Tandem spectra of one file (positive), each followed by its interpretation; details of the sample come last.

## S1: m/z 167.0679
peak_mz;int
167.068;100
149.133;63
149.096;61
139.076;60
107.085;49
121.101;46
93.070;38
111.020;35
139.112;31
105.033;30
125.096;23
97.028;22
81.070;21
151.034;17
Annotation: Best ion formula, uncertain: C7H12NaO3+. Another ion of the same compound would help confirm this. Elutes at 290 s.

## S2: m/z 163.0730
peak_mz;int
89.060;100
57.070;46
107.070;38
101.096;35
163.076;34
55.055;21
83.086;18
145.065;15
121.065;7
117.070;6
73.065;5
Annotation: C10H11O2+; most likely C10H10O2 as [M+H]+. No structure assigned. Elutes at 290 s.

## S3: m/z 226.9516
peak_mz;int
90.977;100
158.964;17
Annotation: Reads as inorganic or metal-containing ion. Elutes at 292 s.

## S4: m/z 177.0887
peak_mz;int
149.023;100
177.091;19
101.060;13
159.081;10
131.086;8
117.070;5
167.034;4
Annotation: The ion is C9H14NaO2+. Another ion of the same compound would help confirm this. Much of the strong signal is not assigned to this ion. Elutes at 293 s.

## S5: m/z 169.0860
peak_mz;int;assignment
107.086;100;C8H11+
151.112;54;
123.117;46;
109.101;30;
109.065;25;C7H9O+
81.070;23;C6H9+
95.086;20;C7H11+
93.070;19;C7H9+
133.101;17;
123.081;12;C8H11O+
169.085;11;C9H13O3+ precursor
105.070;6;C8H9+
67.054;6;C5H7+
113.096;4;C7H13O+
Annotation: C9H13O3+; most likely C9H12O3 as [M+H]+. No structure assigned. Elutes at 293 s.

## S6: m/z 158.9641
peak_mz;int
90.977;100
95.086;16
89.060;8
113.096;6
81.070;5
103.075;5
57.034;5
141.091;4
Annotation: No formula scored well. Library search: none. Elutes at 295 s.

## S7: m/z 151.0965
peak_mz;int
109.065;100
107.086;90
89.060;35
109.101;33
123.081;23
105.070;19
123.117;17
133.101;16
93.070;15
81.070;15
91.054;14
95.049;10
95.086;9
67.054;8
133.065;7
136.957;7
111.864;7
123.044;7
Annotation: C6H15O4+; most likely C6H14O4 as [M+H]+. No structure assigned. Much of the strong signal is not assigned to this ion. Elutes at 295 s.

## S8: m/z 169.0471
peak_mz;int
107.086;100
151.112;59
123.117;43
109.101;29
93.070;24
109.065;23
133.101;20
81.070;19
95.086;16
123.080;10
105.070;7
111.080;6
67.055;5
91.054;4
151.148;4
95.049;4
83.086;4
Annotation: Best ion formula, uncertain: C6H10NaO4+. A better scan would help confirm this. Much of the strong signal is not assigned to this ion. Elutes at 297 s.

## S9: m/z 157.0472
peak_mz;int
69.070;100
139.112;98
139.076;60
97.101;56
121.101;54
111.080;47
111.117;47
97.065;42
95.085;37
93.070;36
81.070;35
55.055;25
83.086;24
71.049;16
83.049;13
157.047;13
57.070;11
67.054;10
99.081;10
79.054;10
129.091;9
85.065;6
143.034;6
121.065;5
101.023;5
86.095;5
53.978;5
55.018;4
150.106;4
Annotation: Best ion formula, uncertain: C5H10NaO4+. Much of the strong signal is not assigned to this ion. Elutes at 298 s.

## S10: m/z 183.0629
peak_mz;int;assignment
105.034;100;C7H5O+
81.070;12;C6H9+
98.984;11;
95.086;10;
165.128;10;
95.049;9;C6H7O+
165.091;9;
109.101;9;
123.117;8;
137.133;7;
183.064;7;C7H12NaO4+ precursor
127.016;7;
155.047;6;
123.080;5;
175.098;5;
109.065;4;C7H9O+
90.977;4;
113.060;4;C6H9O2+
Annotation: Best ion formula, uncertain: C7H12NaO4+. Elutes at 298 s.
Structure candidates for C7H12O4 [M+Na]+, most likely first: 3,3-Dimethylglutaric acid, CC(C)(CC(=O)O)CC(=O)O, p=0.08; 2,2-dimethylglutaric acid, CC(C)(CCC(=O)O)C(=O)O, p=0.06; other, p=0.86

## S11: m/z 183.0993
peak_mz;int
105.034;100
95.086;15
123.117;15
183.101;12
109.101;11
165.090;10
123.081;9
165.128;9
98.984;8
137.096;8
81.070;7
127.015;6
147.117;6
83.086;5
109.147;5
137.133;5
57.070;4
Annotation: Best ion formula, uncertain: C8H16NaO3+. Much of the strong signal is not assigned to this ion. Elutes at 299 s.

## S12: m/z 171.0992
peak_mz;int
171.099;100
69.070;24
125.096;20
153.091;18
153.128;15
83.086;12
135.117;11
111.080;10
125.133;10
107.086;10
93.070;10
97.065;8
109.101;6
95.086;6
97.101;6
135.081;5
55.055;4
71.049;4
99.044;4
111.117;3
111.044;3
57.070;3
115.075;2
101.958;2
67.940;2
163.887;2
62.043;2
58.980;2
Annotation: Small ions: 115.075 C6H11O2+, 111.044 C6H7O2+, 99.044 C5H7O2+, 97.065 C6H9O+, 57.070 C4H9+. No formula scored well. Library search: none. Elutes at 301 s.

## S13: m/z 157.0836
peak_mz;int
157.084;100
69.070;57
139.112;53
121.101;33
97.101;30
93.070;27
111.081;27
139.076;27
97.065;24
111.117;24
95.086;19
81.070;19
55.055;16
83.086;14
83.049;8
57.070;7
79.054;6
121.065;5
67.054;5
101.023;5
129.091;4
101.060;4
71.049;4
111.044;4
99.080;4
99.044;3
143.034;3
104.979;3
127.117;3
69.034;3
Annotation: C6H14NaO3+; most likely C6H14O3 as [M+Na]+. No structure assigned. Elutes at 302 s.

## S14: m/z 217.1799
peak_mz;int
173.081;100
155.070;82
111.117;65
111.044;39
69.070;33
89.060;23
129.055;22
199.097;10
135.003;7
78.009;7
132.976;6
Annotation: C12H25O3+; most likely C12H24O3 as [M+H]+. No structure assigned. Elutes at 303 s.

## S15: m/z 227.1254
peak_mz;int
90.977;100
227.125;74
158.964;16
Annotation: The ion is C10H20NaO4+. Another ion of the same compound would help confirm this. Much of the strong signal is not assigned to this ion. Elutes at 304 s.

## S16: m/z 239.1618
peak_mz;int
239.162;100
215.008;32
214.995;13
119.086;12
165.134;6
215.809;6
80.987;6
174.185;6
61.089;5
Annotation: Best ion formula, uncertain: C12H24NaO3+. Another ion of the same compound would help confirm this. Elutes at 304 s.

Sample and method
Mass spectrometer: Q Exactive HF
Preparation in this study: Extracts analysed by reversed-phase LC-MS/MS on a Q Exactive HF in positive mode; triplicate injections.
Method: positive mode LC-MS/MS, Q Exactive HF
Run type: pooled QC
Project: DOM Interlab-LCMS 2021 - Lab24
